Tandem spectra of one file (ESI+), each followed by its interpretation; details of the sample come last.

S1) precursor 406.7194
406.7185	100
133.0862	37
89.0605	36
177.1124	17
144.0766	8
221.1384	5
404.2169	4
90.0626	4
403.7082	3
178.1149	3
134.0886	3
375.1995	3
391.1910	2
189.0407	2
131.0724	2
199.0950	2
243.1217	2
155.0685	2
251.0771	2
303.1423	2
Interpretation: Low-mass fragments fit 144.0766 C5H10N3O2+. Formula: undetermined. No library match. Retention 3.7 min.

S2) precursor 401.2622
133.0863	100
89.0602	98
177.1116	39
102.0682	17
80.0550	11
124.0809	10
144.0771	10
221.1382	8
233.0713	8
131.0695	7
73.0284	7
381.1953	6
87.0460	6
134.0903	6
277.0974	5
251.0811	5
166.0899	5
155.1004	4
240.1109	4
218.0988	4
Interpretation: Low-mass fragments fit 144.0771 C5H10N3O2+, 89.0602 C4H9O2+, 73.0284 C3H5O2+. Commonly read as 89.0602 (polyethylene glycol unit), though other structures fit. Formula: undetermined. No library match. Retention 3.7 min.

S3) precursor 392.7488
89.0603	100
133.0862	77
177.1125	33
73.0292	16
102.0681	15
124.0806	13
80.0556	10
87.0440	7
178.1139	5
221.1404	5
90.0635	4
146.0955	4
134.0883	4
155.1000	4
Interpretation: Low-mass fragments fit 89.0603 C4H9O2+, 87.0440 C4H7O2+. Commonly read as 89.0603 (polyethylene glycol unit), though other structures fit. Formula: undetermined. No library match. Retention 3.7 min.

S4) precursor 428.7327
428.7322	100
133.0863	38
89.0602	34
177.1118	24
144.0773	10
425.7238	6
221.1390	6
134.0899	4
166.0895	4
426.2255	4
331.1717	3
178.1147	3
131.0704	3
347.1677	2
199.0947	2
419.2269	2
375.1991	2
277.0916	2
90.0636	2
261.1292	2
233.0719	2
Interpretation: Low-mass fragments fit 131.0704 C6H11O3+, 89.0602 C4H9O2+. Commonly read as 89.0602 (polyethylene glycol unit), though other structures fit. Formula: undetermined. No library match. Retention 3.8 min.

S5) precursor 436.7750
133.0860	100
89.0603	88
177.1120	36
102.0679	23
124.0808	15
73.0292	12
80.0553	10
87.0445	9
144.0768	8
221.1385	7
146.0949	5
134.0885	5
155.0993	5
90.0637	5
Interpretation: Low-mass fragments fit 144.0768 C5H10N3O2+, 89.0603 C4H9O2+, 87.0445 C4H7O2+. Commonly read as 89.0603 (polyethylene glycol unit), though other structures fit. Formula: undetermined. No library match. Retention 3.8 min.

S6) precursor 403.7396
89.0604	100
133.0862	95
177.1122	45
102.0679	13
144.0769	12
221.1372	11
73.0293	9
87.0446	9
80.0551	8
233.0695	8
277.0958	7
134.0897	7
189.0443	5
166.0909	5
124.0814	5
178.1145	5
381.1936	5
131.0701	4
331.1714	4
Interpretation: Low-mass fragments fit 144.0769 C5H10N3O2+, 89.0604 C4H9O2+, 87.0446 C4H7O2+. Commonly read as 89.0604 (polyethylene glycol unit), though other structures fit. Formula: undetermined. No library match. Retention 3.7 min.

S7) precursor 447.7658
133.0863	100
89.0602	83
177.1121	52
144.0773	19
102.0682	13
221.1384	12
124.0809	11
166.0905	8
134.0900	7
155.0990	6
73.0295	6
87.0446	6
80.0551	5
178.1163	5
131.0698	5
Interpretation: Low-mass fragments fit 89.0602 C4H9O2+, 87.0446 C4H7O2+. Commonly read as 89.0602 (polyethylene glycol unit), though other structures fit. Formula: undetermined. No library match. Retention 3.8 min.

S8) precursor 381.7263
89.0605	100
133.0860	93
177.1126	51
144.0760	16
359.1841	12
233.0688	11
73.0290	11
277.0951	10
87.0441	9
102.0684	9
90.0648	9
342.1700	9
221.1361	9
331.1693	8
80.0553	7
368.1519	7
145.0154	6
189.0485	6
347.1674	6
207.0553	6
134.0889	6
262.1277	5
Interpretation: Low-mass fragments fit 87.0441 C4H7O2+, 73.0290 C3H5O2+. Formula: undetermined. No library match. Retention 3.7 min.

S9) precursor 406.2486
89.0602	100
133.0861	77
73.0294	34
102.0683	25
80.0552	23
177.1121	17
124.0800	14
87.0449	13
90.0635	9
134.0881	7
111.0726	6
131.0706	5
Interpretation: Low-mass fragments fit 131.0706 C6H11O3+, 89.0602 C4H9O2+. Commonly read as 89.0602 (polyethylene glycol unit), though other structures fit. Formula: undetermined. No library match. Retention 3.8 min.

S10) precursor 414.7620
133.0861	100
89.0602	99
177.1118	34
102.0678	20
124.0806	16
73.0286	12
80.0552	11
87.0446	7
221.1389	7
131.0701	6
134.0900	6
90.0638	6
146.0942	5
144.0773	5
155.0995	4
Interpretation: Low-mass fragments fit 131.0701 C6H11O3+, 89.0602 C4H9O2+, 87.0446 C4H7O2+, 73.0286 C3H5O2+. Commonly read as 89.0602 (polyethylene glycol unit), though other structures fit. Formula: undetermined. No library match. Retention 3.7 min.

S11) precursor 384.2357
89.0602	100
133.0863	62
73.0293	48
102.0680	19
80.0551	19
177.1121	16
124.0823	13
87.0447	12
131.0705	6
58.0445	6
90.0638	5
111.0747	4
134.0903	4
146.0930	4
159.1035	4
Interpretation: Low-mass fragments fit 131.0705 C6H11O3+, 89.0602 C4H9O2+, 87.0447 C4H7O2+. Commonly read as 89.0602 (polyethylene glycol unit), though other structures fit. Formula: undetermined. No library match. Retention 3.7 min.

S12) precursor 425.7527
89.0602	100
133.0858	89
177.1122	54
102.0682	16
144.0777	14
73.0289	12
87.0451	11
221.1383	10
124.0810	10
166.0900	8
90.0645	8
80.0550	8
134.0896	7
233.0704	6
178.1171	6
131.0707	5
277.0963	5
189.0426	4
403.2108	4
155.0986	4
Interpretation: Low-mass fragments fit 89.0602 C4H9O2+, 73.0289 C3H5O2+. Commonly read as 89.0602 (polyethylene glycol unit), though other structures fit. Formula: undetermined. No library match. Retention 3.8 min.

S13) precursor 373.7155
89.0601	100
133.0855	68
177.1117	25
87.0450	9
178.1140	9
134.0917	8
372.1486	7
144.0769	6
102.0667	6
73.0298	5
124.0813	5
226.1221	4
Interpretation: Low-mass fragments fit 144.0769 C5H10N3O2+, 89.0601 C4H9O2+. Commonly read as 89.0601 (polyethylene glycol unit), though other structures fit. Formula: undetermined. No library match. Retention 3.7 min.

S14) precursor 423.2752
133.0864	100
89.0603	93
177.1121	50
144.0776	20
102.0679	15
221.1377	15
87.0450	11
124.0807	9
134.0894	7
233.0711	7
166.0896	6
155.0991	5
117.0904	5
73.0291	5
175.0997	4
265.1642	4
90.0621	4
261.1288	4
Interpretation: Low-mass fragments fit 89.0603 C4H9O2+. Commonly read as 89.0603 (polyethylene glycol unit), though other structures fit. Ranked ion formulas (unconfirmed): C24H39O6+ 0.35. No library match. Retention 3.8 min.

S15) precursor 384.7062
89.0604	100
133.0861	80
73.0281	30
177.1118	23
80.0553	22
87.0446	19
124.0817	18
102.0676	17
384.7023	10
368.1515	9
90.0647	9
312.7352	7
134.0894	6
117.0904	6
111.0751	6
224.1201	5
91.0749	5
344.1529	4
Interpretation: Low-mass fragments fit 89.0604 C4H9O2+, 87.0446 C4H7O2+, 73.0281 C3H5O2+. Commonly read as 89.0604 (polyethylene glycol unit), though other structures fit. Formula: undetermined. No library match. Retention 3.7 min.

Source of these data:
Species: Homo sapiens
Acquired on: maXis
Preparation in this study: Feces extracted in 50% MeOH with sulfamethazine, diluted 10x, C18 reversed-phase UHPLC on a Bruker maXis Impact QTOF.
Material: feces
Method: C18 RP-UHPLC, Bruker maXis Impact
Treatment: with buffer
Extract: 50% methanol
Clinical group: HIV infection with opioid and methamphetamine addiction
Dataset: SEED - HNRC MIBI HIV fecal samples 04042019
